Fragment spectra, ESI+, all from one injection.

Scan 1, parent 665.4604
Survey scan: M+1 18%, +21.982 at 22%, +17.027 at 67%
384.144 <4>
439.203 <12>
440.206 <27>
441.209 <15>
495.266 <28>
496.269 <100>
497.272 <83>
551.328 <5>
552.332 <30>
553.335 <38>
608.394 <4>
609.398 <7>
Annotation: Best ion formula, uncertain: C42H64O4P+. What was isolated is the M+2 isotope of that ion. It comes off at 6.4 min. Collision energy 30.

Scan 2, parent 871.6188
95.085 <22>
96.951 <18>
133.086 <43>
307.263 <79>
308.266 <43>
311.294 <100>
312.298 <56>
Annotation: By mass alone: 133.086 C6H13O3+, 95.085 C7H11+. No formula scored well. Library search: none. The spectrum may be mixed. It comes off at 7.0 min. Collision energy 30.

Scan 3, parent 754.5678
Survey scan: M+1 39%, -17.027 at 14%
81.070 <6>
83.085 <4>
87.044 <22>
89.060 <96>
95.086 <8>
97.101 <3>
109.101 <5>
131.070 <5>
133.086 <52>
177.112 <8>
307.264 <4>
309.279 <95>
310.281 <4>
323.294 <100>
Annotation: Ranked ion formulas (unconfirmed): C39H80NO12+ (score 0.71, explains 95%). The first would be C39H76O12 as [M+NH4]+. If C39H80NO12+: assigned ions: 323.294 C21H39O2+, 309.279 C20H37O2+, 307.264 C20H35O2+, 177.112 C8H17O4+, 133.086 C6H13O3+, 131.070 C6H11O3+, 109.101 C8H13+, 95.086 C7H11+, 89.060 C4H9O2+, 87.044 C4H7O2+, 81.070 C6H9+. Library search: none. It comes off at 6.6 min. Collision energy 30.

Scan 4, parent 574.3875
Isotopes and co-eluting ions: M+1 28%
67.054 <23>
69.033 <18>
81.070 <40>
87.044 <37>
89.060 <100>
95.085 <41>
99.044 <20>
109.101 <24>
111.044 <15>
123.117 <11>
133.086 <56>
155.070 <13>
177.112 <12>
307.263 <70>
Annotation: By mass alone: 155.070 C8H11O3+, 133.086 C6H13O3+, 123.117 C9H15+, 111.044 C6H7O2+, 109.101 C8H13+, 99.044 C5H7O2+, 95.085 C7H11+, 89.060 C4H9O2+, 87.044 C4H7O2+, 81.070 C6H9+, 69.033 C4H5O+, 67.054 C5H7+. Ranked ion formulas (unconfirmed): C30H57NO7P+ (score 0.25, explains 94%). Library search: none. It comes off at 6.7 min. Collision energy 30.

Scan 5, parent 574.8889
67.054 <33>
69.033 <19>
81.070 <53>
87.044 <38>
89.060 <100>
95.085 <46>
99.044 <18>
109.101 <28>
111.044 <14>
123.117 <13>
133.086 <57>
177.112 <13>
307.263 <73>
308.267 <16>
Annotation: By mass alone: 133.086 C6H13O3+, 123.117 C9H15+, 111.044 C6H7O2+, 109.101 C8H13+, 99.044 C5H7O2+, 95.085 C7H11+, 89.060 C4H9O2+, 87.044 C4H7O2+, 81.070 C6H9+, 69.033 C4H5O+, 67.054 C5H7+. No formula scored well. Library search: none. The spectrum may be mixed. It comes off at 6.7 min. Collision energy 30.

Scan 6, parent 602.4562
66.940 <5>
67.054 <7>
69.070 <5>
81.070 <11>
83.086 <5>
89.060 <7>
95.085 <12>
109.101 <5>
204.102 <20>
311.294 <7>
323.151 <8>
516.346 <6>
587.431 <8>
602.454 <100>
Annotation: By mass alone: 109.101 C8H13+, 95.085 C7H11+, 89.060 C4H9O2+, 83.086 C6H11+, 81.070 C6H9+, 69.070 C5H9+, 67.054 C5H7+. No formula scored well. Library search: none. The spectrum may be mixed. It comes off at 6.7 min. Collision energy 30.

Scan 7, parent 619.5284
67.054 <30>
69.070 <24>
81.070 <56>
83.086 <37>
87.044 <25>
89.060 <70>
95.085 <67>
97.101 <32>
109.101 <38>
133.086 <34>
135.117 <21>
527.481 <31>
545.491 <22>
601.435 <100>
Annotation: By mass alone: 135.117 C10H15+, 133.086 C6H13O3+, 109.101 C8H13+, 97.101 C7H13+, 95.085 C7H11+, 89.060 C4H9O2+, 87.044 C4H7O2+, 83.086 C6H11+, 81.070 C6H9+, 69.070 C5H9+, 67.054 C5H7+. No formula scored well. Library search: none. The spectrum may be mixed. It comes off at 6.2 min. Collision energy 30.

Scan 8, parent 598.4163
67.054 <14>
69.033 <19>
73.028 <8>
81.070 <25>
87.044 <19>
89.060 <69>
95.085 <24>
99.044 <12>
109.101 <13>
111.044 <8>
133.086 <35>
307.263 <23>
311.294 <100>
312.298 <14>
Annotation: Ranked ion formulas (unconfirmed): C29H60NO11+ (score 0.67, explains 93%). The first would be C29H56O11 as [M+NH4]+. If C29H60NO11+: main product ions: 311.294 C20H39O2+, 307.263 C20H35O2+, 133.086 C6H13O3+, 111.044 C6H7O2+, 109.101 C8H13+, 99.044 C5H7O2+, 95.085 C7H11+, 89.060 C4H9O2+, 87.044 C4H7O2+, 81.070 C6H9+, 73.028 C3H5O2+, 69.033 C4H5O+, 67.054 C5H7+. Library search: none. The spectrum may be mixed. It comes off at 6.7 min. Collision energy 30.

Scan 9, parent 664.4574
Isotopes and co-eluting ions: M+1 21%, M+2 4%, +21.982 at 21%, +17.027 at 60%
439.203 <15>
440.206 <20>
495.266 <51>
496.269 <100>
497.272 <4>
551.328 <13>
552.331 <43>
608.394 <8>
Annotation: Ion formula C42H64O4P+; adduct and structure open. What was isolated is the M+1 isotope of that ion. It comes off at 6.3 min. Collision energy 30.

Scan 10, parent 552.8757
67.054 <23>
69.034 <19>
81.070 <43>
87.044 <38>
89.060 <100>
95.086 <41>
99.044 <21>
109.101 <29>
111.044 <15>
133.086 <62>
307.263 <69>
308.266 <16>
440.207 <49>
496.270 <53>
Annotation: By mass alone: 133.086 C6H13O3+, 111.044 C6H7O2+, 109.101 C8H13+, 99.044 C5H7O2+, 95.086 C7H11+, 89.060 C4H9O2+, 87.044 C4H7O2+, 81.070 C6H9+, 69.034 C4H5O+, 67.054 C5H7+. No formula scored well. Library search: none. The spectrum may be mixed. It comes off at 6.8 min. Collision energy 30.

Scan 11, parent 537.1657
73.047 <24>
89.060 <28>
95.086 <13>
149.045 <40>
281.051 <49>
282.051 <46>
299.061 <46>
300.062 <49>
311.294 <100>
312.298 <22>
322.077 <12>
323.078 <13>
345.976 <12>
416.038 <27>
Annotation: By mass alone: 149.045 C5H9O5+, 95.086 C7H11+, 89.060 C4H9O2+. No formula scored well. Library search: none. The spectrum may be mixed. It comes off at 6.9 min. Collision energy 30.

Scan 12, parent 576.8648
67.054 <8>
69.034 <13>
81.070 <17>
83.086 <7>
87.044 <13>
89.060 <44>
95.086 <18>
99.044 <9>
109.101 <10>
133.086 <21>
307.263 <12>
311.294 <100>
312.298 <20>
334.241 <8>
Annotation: By mass alone: 133.086 C6H13O3+, 109.101 C8H13+, 99.044 C5H7O2+, 95.086 C7H11+, 89.060 C4H9O2+, 87.044 C4H7O2+, 83.086 C6H11+, 81.070 C6H9+, 69.034 C4H5O+, 67.054 C5H7+. No formula scored well. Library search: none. The spectrum may be mixed. It comes off at 6.7 min. Collision energy 30.

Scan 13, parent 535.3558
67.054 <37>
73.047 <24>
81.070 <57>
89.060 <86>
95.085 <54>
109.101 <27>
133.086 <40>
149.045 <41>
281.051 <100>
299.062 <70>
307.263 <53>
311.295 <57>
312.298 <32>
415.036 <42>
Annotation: By mass alone: 149.045 C5H9O5+, 133.086 C6H13O3+, 109.101 C8H13+, 95.085 C7H11+, 89.060 C4H9O2+, 81.070 C6H9+, 67.054 C5H7+. No formula scored well. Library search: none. The spectrum may be mixed. It comes off at 7.0 min. Collision energy 30.

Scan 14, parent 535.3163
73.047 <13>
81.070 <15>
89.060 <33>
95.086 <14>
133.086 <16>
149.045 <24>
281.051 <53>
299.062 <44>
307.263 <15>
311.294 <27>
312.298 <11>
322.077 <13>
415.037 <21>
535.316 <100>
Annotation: By mass alone: 149.045 C5H9O5+, 133.086 C6H13O3+, 95.086 C7H11+, 89.060 C4H9O2+, 81.070 C6H9+. No formula scored well. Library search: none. The spectrum may be mixed. It comes off at 6.9 min. Collision energy 30.

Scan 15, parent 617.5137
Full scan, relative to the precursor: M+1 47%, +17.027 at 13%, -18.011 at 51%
67.054 <22> [C5H7+]
81.070 <42> [C6H9+]
83.086 <20> [C6H11+]
89.060 <28>
95.085 <44> [C7H11+]
109.101 <28> [C8H13+]
121.101 <19> [C9H13+]
123.117 <19> [C9H15+]
307.263 <22> [C20H35O2+]
339.290 <19> [C21H39O3+]
525.466 <21> [C36H61O2+]
599.505 <35> [C39H67O4+]
600.440 <36>
617.515 <100> [C39H69O5+ precursor]
Annotation: Best ion formula, uncertain: C39H69O5+. It comes off at 6.8 min. Collision energy 30.

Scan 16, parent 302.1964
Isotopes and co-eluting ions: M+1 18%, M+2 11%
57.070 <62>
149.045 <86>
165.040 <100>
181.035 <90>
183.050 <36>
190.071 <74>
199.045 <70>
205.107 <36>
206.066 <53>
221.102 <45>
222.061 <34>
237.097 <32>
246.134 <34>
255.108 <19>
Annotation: Losses from the precursor: C4H8 to 246.134. By mass alone: 149.045 C5H9O5+, 57.070 C4H9+. No formula scored well. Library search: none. It comes off at 7.0 min. Collision energy 30.

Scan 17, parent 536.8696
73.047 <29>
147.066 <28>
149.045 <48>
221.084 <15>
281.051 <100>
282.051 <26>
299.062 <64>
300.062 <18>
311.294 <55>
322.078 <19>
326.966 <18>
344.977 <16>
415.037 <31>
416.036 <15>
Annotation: By mass alone: 149.045 C5H9O5+, 147.066 C6H11O4+. No formula scored well. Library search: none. The spectrum may be mixed. It comes off at 6.9 min. Collision energy 30.

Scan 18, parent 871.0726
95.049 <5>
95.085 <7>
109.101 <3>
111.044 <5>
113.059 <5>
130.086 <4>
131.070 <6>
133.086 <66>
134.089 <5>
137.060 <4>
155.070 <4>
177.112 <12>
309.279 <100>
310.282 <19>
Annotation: By mass alone: 133.086 C6H13O3+, 131.070 C6H11O3+, 111.044 C6H7O2+, 95.085 C7H11+. No formula scored well. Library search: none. The spectrum may be mixed. It comes off at 6.5 min. Collision energy 30.

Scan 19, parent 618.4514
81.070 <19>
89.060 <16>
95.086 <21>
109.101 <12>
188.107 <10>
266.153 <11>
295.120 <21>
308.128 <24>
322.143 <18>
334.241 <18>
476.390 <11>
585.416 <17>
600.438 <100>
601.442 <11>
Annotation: By mass alone: 109.101 C8H13+, 95.086 C7H11+, 89.060 C4H9O2+, 81.070 C6H9+. No formula scored well. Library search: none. The spectrum may be mixed. It comes off at 6.6 min. Collision energy 30.

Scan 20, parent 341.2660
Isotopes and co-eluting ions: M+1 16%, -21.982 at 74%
57.033 <2> [C3H5O+]
57.070 <5> [C4H9+]
69.070 <1> [C5H9+]
71.085 <5> [C5H11+]
81.070 <1> [C6H9+]
83.085 <2> [C6H11+]
85.101 <2> [C6H13+]
89.059 <1>
95.085 <4> [C7H11+]
97.101 <2> [C7H13+]
109.101 <2> [C8H13+]
341.265 <100> [C18H38NaO4+ precursor]
Annotation: Likely Triethylene Glycol Monododecyl Ether, CCCCCCCCCCCCOCCOCCOCCO or a close isomer (C18H38O4, [M+Na]+). Class: Organooxygen compounds. This ion alone may not settle the call. It comes off at 6.5 min. Collision energy 30.

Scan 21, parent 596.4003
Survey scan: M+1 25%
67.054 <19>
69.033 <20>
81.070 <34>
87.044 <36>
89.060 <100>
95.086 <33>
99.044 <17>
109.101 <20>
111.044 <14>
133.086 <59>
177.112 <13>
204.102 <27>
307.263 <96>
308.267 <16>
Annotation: Ranked ion formulas (unconfirmed): C29H58NO11+ (score 0.90, explains 96%). The first would be C29H54O11 as [M+NH4]+. If C29H58NO11+: assigned ions: 307.263 C20H35O2+, 204.102 C12H14NO2+, 177.112 C8H17O4+, 133.086 C6H13O3+, 111.044 C6H7O2+, 109.101 C8H13+, 99.044 C5H7O2+, 95.086 C7H11+, 89.060 C4H9O2+, 87.044 C4H7O2+, 81.070 C6H9+, 69.033 C4H5O+, 67.054 C5H7+. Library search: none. It comes off at 6.8 min. Collision energy 30.

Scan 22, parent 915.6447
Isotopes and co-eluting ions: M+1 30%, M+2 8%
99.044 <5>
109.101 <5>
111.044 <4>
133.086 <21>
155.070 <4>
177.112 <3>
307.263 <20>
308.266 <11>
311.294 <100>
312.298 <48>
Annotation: By mass alone: 133.086 C6H13O3+, 99.044 C5H7O2+. No formula scored well. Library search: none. It comes off at 6.9 min. Collision energy 30.

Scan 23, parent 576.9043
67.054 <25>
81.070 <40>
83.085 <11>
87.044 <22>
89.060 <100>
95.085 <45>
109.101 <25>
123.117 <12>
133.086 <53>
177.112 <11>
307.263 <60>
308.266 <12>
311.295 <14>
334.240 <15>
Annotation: By mass alone: 133.086 C6H13O3+, 123.117 C9H15+, 109.101 C8H13+, 95.085 C7H11+, 89.060 C4H9O2+, 87.044 C4H7O2+, 83.085 C6H11+, 81.070 C6H9+, 67.054 C5H7+. No formula scored well. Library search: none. The spectrum may be mixed. It comes off at 6.8 min. Collision energy 30.

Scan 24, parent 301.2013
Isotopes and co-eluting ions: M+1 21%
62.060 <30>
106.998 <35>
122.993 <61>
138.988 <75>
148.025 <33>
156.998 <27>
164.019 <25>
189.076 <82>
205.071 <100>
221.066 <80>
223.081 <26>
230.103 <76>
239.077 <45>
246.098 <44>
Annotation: By mass alone: 62.060 C2H8NO+. No formula scored well. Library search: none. It comes off at 6.5 min. Collision energy 30.

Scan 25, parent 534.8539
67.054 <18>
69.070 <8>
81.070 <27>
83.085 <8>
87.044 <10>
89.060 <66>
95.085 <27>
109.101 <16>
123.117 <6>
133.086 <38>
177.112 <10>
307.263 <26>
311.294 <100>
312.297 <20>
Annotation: By mass alone: 133.086 C6H13O3+, 123.117 C9H15+, 109.101 C8H13+, 95.085 C7H11+, 89.060 C4H9O2+, 87.044 C4H7O2+, 83.085 C6H11+, 81.070 C6H9+, 69.070 C5H9+, 67.054 C5H7+. No formula scored well. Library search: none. The spectrum may be mixed. It comes off at 7.0 min. Collision energy 30.

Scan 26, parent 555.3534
67.054 <20> [C5H7+]
69.033 <22> [C4H5O+]
69.070 <10> [C5H9+]
81.070 <35> [C6H9+]
87.044 <21> [C4H7O2+]
89.060 <71> [C4H9O2+]
95.085 <32> [C7H11+]
99.044 <19> [C5H7O2+]
109.101 <16> [C8H13+]
111.044 <9> [C6H7O2+]
133.086 <31> [C6H13O3+]
307.263 <24> [C20H35O2+]
311.294 <100> [C20H39O2+]
312.298 <48>
Annotation: Best ion formula, uncertain: C30H51O9+. The spectrum may be mixed. It comes off at 6.8 min. Collision energy 30.

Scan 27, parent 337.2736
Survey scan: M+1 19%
55.054 <24> [C4H7+]
57.034 <25> [C3H5O+]
57.070 <30> [C4H9+]
67.054 <71> [C5H7+]
69.070 <72> [C5H9+]
81.070 <100> [C6H9+]
83.086 <70> [C6H11+]
95.085 <100> [C7H11+]
97.101 <47> [C7H13+]
109.101 <58> [C8H13+]
121.101 <34> [C9H13+]
123.117 <36> [C9H15+]
135.117 <30> [C10H15+]
337.273 <84> [C21H37O3+ precursor]
Annotation: Tentatively the lipid MG 18:2 (C21H38O4, [M+H-H2O]+). It comes off at 6.2 min. Collision energy 30.

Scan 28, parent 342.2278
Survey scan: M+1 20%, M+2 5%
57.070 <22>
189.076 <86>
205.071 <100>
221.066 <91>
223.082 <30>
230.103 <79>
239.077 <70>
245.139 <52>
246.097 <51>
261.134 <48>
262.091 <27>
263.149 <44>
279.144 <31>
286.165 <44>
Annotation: Losses from the precursor: C4H8 to 286.165. By mass alone: 57.070 C4H9+. No formula scored well. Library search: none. It comes off at 6.5 min. Collision energy 30.

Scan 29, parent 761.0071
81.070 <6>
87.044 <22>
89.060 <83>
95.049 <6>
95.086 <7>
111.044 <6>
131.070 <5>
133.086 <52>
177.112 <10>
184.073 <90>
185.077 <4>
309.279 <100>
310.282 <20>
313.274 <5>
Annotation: By mass alone: 133.086 C6H13O3+, 111.044 C6H7O2+, 95.086 C7H11+, 95.049 C6H7O+, 89.060 C4H9O2+, 87.044 C4H7O2+, 81.070 C6H9+. No formula scored well. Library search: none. The spectrum may be mixed. It comes off at 6.7 min. Collision energy 30.

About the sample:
Source: Lacticaseibacillus casei
Acquired on: Thermo Orbitrap Exploris 120
Material: bacterial cells
Medium: MRS
Time: 2 hours
Method: positive ion mode, reversed phase
Genotype: evolved strain
Dose: 1.5 mM
Treatment: hydrogen peroxide oxidative stress
Title: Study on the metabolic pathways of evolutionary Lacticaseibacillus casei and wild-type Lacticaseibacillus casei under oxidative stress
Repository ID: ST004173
